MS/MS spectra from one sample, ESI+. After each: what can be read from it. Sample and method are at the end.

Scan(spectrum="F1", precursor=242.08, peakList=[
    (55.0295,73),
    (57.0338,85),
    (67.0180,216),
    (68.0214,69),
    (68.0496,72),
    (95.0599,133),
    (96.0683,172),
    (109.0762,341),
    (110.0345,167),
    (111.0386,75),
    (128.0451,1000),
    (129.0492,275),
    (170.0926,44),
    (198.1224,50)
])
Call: Fragments with one fitting formula: 110.0345 C4H4N3O+, 109.0762 C6H9N2+, 95.0599 C5H7N2+, 68.0496 C4H6N+, 67.0180 C4H3O+, 57.0338 C3H5O+, 55.0295 C2H3N2+. No confident formula. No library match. Eluted at 483 s.

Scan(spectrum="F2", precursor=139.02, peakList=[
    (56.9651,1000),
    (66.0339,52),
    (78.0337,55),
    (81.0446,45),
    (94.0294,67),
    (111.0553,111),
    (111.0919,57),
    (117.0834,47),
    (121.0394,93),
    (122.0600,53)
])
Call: Fragments with one fitting formula: 78.0337 C5H4N+, 66.0339 C4H4N+. No confident formula. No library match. Eluted at 486 s.

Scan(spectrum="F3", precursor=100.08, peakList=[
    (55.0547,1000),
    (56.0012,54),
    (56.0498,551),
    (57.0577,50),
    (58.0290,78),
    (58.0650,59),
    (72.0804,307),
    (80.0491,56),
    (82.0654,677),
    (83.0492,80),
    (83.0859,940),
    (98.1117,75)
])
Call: No confident formula. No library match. Eluted at 496 s.

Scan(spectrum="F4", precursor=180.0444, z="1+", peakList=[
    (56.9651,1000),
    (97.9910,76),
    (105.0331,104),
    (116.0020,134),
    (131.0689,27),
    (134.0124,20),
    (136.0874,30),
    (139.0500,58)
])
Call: Likely calcium adduct ion: CaC6H10N3O+. Eluted at 506 s.

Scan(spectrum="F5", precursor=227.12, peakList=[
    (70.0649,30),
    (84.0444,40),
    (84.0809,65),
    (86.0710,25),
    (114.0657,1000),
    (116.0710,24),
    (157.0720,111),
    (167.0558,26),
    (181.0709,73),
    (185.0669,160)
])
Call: Possibly a dimer of the ion at 114.0657. Fragments with one fitting formula: 84.0809 C5H10N+. No confident formula. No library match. Eluted at 510 s.

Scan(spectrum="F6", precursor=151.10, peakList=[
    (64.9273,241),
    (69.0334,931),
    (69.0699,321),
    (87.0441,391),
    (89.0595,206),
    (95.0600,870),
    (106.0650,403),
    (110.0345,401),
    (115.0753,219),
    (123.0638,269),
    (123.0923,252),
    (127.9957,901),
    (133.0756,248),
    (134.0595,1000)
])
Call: Fragments with one fitting formula: 106.0650 C7H8N+. No confident formula. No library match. Eluted at 516 s.

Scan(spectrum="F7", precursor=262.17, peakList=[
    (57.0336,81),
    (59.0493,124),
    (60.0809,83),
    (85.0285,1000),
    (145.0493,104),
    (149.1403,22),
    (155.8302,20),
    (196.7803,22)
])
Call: Fragments with one fitting formula: 60.0809 C3H10N+, 59.0493 C3H7O+, 57.0336 C3H5O+. No confident formula. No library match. Eluted at 533 s.

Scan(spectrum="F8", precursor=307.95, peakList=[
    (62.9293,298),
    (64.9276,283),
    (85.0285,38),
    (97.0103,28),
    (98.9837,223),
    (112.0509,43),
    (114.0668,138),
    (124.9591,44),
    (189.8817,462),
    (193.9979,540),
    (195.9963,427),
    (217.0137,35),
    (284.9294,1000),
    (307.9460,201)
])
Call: Likely inorganic or metal-containing ion. Eluted at 541 s.

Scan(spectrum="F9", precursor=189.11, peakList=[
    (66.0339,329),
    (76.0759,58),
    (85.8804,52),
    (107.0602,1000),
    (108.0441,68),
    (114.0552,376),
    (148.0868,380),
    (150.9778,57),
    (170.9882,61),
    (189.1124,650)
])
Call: Fragments with one fitting formula: 114.0552 C5H8NO2+, 107.0602 C6H7N2+, 66.0339 C4H4N+. No confident formula. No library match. Eluted at 541 s.

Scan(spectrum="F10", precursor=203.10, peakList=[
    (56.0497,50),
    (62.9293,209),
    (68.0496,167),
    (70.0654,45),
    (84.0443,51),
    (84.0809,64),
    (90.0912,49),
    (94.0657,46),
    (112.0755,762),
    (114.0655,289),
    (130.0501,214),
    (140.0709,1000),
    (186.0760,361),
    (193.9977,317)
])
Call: No confident formula. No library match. Eluted at 545 s.

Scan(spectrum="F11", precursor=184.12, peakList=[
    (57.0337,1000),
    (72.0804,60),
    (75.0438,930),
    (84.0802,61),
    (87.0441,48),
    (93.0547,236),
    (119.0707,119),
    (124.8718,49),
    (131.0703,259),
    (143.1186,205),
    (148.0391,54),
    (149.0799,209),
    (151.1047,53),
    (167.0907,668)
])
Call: No confident formula. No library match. Eluted at 551 s.

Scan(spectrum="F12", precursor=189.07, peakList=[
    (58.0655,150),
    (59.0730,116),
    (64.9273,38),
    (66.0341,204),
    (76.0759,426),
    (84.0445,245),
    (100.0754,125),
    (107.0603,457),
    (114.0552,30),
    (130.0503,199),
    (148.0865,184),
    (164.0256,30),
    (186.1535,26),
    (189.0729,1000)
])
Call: Fragments with one fitting formula: 114.0552 C5H8NO2+, 100.0754 C5H10NO+, 84.0445 C4H6NO+, 76.0759 C3H10NO+, 66.0341 C4H4N+, 58.0655 C3H8N+. No confident formula. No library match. Eluted at 552 s.

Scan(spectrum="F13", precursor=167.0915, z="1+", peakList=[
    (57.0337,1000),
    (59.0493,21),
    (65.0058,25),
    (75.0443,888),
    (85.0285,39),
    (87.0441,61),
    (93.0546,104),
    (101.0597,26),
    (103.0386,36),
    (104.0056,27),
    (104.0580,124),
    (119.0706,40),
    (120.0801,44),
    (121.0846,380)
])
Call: Fragments with one fitting formula: 93.0546 C3H9O3+, 75.0443 C3H7O2+. No confident formula. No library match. Eluted at 560 s.

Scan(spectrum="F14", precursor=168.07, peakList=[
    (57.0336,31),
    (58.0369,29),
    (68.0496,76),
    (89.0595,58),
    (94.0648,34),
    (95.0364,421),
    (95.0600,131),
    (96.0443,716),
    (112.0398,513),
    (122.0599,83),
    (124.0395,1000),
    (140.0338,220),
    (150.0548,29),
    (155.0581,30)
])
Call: Fragments with one fitting formula: 95.0600 C5H7N2+, 89.0595 C4H9O2+. No confident formula. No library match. Eluted at 560 s.

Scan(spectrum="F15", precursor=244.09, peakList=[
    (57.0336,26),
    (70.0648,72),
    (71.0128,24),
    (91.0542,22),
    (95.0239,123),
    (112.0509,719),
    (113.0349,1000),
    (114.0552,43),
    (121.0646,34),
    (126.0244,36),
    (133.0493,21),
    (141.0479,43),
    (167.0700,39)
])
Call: No confident formula. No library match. Eluted at 566 s.

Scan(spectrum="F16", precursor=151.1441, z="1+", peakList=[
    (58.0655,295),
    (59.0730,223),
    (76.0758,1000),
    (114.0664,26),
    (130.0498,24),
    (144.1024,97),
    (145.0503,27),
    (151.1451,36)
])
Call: Possibly a dimer of the ion at 76.0758. Fragments with one fitting formula: 76.0758 C3H10NO+. No confident formula. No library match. Eluted at 576 s.

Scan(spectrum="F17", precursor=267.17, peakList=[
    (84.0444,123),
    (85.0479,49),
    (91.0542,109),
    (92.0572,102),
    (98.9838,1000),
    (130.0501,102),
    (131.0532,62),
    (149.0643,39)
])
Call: Fragments with one fitting formula: 130.0501 C5H8NO3+, 91.0542 C7H7+, 84.0444 C4H6NO+. No confident formula. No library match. Eluted at 582 s.

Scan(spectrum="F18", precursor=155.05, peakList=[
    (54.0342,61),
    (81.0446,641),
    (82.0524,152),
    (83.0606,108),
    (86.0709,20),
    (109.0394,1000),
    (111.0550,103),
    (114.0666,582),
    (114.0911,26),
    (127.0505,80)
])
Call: Fragments with one fitting formula: 83.0606 C4H7N2+, 81.0446 C4H5N2+. No confident formula. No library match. Eluted at 583 s.

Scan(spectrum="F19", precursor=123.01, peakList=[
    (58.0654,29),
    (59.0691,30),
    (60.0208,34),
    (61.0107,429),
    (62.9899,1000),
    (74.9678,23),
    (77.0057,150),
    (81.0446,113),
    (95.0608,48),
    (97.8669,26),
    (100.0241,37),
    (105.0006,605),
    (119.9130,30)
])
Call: No confident formula. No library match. Eluted at 587 s.

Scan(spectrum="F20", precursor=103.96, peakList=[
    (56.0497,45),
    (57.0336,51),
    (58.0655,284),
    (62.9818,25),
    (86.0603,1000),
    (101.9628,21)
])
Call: No confident formula. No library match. Eluted at 588 s.

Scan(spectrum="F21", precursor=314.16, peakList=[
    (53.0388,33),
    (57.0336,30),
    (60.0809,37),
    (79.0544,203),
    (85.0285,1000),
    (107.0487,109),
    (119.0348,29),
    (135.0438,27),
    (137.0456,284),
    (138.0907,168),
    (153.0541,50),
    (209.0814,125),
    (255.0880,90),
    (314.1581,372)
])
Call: Fragments with one fitting formula: 137.0456 C5H5N4O+, 107.0487 C7H7O+, 85.0285 C4H5O2+, 79.0544 C6H7+. No confident formula. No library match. Eluted at 588 s.

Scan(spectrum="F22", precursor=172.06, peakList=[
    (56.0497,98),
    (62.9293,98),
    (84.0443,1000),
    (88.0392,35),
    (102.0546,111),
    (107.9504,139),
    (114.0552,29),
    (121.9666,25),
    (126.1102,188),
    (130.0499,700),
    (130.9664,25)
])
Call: Fragments with one fitting formula: 130.0499 C5H8NO3+, 102.0546 C4H8NO2+, 84.0443 C4H6NO+, 56.0497 C3H6N+. No confident formula. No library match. Eluted at 589 s.

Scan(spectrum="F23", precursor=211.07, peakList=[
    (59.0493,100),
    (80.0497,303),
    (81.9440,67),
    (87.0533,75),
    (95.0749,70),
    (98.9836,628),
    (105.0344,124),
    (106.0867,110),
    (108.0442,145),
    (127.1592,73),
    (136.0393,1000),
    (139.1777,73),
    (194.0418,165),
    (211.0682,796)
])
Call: Fragments with one fitting formula: 108.0442 C6H6NO+, 80.0497 C5H6N+, 59.0493 C3H7O+. No confident formula. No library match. Eluted at 589 s.

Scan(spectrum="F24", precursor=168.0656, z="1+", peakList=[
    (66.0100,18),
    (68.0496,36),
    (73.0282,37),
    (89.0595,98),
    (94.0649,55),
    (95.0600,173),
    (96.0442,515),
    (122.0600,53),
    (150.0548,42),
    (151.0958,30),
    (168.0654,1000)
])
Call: Fragments with one fitting formula: 122.0600 C7H8NO+, 96.0442 C5H6NO+, 95.0600 C5H7N2+, 94.0649 C6H8N+, 89.0595 C4H9O2+, 73.0282 C3H5O2+, 68.0496 C4H6N+. No confident formula. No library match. Eluted at 590 s.

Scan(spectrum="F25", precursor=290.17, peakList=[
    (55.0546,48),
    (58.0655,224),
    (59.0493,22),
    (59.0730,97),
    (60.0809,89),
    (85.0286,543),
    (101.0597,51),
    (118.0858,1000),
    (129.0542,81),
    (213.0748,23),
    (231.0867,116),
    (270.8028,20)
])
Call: Fragments with one fitting formula: 129.0542 C6H9O3+, 118.0858 C5H12NO2+, 101.0597 C5H9O2+, 85.0286 C4H5O2+, 60.0809 C3H10N+, 58.0655 C3H8N+. No confident formula. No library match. Eluted at 603 s.

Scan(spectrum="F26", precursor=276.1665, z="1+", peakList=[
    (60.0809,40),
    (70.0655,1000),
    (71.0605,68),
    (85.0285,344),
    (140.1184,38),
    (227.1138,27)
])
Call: Fragments with one fitting formula: 85.0285 C4H5O2+, 71.0605 C3H7N2+, 70.0655 C4H8N+. No confident formula. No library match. Eluted at 613 s.

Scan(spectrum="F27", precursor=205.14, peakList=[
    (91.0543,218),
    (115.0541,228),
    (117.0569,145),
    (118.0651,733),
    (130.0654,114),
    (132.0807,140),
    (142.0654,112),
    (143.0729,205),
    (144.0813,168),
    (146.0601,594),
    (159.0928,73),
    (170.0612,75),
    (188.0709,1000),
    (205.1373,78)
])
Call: No confident formula. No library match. Eluted at 623 s.

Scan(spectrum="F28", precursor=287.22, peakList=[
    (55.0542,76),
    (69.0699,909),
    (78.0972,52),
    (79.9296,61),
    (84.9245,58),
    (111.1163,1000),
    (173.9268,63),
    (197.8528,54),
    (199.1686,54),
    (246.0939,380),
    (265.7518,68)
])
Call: Fragments with one fitting formula: 111.1163 C8H15+, 69.0699 C5H9+, 55.0542 C4H7+. No confident formula. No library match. Eluted at 626 s.

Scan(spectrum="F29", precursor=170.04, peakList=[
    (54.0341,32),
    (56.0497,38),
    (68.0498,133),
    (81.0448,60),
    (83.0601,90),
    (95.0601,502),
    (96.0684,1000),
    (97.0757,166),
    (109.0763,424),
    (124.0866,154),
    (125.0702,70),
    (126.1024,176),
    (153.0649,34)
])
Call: Fragments with one fitting formula: 81.0448 C4H5N2+, 68.0498 C4H6N+. No confident formula. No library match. Eluted at 659 s.

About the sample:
Organism: Homo sapiens
Mass spectrometer: Q Exactive
Preparation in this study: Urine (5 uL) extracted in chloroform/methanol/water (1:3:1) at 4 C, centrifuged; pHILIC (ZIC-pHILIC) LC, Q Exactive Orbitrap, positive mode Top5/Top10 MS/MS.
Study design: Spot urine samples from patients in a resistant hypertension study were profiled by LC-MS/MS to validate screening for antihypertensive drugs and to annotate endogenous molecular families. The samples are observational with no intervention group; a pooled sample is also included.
Sample metadata: clinical group: resistant hypertension patients; extract: chloroform/methanol/water (1:3:1); method: pHILIC, Q Exactive, positive mode MS/MS; smoking: NonSmoker; material: urine
Dataset: Urine LC-MS/MS data used for Antihypertensive Drug Screening Validation Study
